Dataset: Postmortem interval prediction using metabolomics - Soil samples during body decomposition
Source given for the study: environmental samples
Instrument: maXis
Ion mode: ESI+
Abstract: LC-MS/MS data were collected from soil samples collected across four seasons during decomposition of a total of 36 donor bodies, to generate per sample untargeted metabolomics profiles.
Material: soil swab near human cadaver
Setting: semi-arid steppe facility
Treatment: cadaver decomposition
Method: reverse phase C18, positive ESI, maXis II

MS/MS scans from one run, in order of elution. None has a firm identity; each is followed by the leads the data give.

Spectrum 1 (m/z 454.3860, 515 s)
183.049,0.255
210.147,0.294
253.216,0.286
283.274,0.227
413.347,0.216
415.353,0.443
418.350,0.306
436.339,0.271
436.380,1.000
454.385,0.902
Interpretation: Tentative composition C27H52NO4+. This scan alone may not settle the call. Much of the strong signal is not assigned to this ion.

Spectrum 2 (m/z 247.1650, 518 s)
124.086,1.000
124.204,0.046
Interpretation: The ion is C12H19N6+. This scan alone may not settle the call. Confidence 0.96.
Annotated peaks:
  m/z 124.086 C6H10N3+

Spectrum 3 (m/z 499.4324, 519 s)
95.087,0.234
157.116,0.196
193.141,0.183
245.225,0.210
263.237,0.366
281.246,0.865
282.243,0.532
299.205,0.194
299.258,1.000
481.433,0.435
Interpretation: Tentative composition C30H59O5+. Much of the strong signal is not assigned to this ion.

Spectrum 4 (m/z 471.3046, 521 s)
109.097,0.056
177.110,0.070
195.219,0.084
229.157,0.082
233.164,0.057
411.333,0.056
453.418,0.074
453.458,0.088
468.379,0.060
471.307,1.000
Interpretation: The ion is C27H44NaO5+. This ion alone may not settle the call.

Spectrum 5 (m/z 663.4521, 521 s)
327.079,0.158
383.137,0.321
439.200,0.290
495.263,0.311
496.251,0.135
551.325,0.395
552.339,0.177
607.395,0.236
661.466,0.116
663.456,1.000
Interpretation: C42H64O4P+; most likely C42H63O4P as [M+H]+. No structure assigned. Class: Organic phosphoric acids and derivatives. Confidence 0.79.
Annotated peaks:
  m/z 383.137 C22H24O4P+
  m/z 439.200 C26H32O4P+
  m/z 495.263 C30H40O4P+
  m/z 551.325 C34H48O4P+
  m/z 607.395 C38H56O4P+ loss of C4H8
  m/z 663.456 precursor
Possible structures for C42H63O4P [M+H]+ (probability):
  Tris(2,4-di-tert-butylphenyl)phosphate, CC(C)(C)c1ccc(OP(=O)(Oc2ccc(C(C)(C)C)cc2C(C)(C)C)Oc2ccc(C(C)(C)C)cc2C(C)(C)C)c(C(C)(C)C)c1: 0.21
  tris(2,6-ditert-butylphenyl) phosphate, CC(C)(C)c1cccc(C(C)(C)C)c1OP(=O)(Oc1c(C(C)(C)C)cccc1C(C)(C)C)Oc1c(C(C)(C)C)cccc1C(C)(C)C: 0.03
  none of these: 0.76

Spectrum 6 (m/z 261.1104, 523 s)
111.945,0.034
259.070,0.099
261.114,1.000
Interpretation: Tentative composition C15H17O4+. This scan alone may not settle the call.

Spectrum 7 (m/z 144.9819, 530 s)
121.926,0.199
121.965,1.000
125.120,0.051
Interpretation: Tentative composition C5H2N2NaS+. This scan alone may not settle the call. Much of the strong signal is not assigned to this ion.

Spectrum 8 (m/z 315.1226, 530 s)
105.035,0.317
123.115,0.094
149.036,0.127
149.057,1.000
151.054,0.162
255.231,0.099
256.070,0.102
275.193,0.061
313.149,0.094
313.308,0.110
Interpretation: [M+H]+ of C18H18O5, probably Diethylene glycol dibenzoate, O=C(OCCOCCOC(=O)c1ccccc1)c1ccccc1. Much of the strong signal is not assigned to this ion.
